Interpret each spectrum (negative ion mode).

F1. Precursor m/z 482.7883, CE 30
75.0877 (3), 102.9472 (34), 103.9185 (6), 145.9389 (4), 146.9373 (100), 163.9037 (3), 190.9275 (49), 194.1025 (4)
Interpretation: Reads as inorganic or metal-containing ion. Retention time: 54.2 min.

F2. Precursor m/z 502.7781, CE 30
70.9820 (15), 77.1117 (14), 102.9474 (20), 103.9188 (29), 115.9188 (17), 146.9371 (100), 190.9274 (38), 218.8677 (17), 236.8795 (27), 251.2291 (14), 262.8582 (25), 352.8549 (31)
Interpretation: Reads as inorganic or metal-containing ion. Retention time: 59.5 min.

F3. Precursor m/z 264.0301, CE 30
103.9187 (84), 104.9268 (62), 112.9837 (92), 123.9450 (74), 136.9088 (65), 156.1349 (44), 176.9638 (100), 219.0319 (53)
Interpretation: Reads as inorganic or metal-containing ion. Retention time: 57.8 min.

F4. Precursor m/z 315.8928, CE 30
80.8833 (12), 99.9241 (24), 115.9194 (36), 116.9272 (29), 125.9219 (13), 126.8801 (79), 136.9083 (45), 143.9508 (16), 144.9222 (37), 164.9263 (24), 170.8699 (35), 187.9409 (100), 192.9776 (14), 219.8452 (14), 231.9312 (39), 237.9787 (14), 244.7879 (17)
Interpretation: Reads as inorganic or metal-containing ion. Retention time: 46.9 min.

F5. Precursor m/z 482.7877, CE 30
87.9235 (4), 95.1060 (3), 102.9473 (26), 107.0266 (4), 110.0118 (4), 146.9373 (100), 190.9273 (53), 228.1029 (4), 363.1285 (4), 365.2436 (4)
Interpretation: Reads as inorganic or metal-containing ion. Retention time: 54.8 min.

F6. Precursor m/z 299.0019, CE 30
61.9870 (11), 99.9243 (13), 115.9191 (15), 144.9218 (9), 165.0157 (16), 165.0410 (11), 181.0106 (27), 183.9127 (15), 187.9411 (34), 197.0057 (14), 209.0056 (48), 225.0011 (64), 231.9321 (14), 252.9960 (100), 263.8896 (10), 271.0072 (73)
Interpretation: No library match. No formula scored well. Precursor loses CO to 271.0072, C2H2O3 to 225.0011. Retention time: 55.0 min.

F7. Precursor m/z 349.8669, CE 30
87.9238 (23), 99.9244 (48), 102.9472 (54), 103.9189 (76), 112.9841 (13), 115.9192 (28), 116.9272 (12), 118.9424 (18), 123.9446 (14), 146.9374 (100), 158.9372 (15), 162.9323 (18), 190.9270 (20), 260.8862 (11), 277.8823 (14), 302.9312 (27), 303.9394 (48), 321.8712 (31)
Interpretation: Reads as inorganic or metal-containing ion. Retention time: 54.5 min.

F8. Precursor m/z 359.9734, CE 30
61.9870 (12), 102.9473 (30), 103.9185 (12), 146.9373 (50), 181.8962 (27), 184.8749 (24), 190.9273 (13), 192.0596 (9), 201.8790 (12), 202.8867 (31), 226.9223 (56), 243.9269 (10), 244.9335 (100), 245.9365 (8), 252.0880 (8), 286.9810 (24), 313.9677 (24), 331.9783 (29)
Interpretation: Reads as inorganic or metal-containing ion. Retention time: 46.8 min.

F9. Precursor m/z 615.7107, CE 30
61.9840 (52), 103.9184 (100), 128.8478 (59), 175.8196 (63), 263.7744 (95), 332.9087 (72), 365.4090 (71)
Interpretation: Reads as inorganic or metal-containing ion. Retention time: 59.2 min.

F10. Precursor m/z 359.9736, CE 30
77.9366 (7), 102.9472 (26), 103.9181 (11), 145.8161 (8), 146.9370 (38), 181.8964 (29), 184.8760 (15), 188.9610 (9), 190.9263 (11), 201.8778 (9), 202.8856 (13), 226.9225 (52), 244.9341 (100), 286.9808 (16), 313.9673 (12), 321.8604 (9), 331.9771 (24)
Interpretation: Reads as inorganic or metal-containing ion. Retention time: 49.2 min.

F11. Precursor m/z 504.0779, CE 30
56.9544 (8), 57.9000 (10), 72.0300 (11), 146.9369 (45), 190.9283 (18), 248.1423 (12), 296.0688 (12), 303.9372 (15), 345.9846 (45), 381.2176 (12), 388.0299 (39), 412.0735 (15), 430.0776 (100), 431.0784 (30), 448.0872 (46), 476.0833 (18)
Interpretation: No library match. No formula scored well. Precursor loses CO to 476.0833, C2H2O3 to 430.0776. Retention time: 54.5 min.

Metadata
Source given for the study: Reticulitermes speratus
Instrument: Q Exactive
Sample metadata: organism: Reticulitermes speratus; isolate: WMC_MT552; tissue: Worker midgut content
Repository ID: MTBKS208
